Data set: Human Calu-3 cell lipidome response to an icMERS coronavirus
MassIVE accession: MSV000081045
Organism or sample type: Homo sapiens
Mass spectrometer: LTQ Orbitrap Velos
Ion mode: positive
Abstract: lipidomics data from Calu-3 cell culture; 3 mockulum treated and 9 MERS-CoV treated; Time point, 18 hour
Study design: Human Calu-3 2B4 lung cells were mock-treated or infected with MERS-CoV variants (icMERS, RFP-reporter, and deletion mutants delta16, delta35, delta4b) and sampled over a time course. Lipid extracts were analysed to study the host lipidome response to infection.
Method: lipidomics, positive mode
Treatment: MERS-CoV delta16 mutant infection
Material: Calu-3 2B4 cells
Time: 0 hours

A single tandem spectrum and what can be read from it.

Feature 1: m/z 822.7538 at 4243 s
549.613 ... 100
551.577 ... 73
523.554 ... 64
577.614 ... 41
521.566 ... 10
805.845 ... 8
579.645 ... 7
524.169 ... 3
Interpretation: Ion formula probably C51H100NO6+. A better scan would help confirm this.
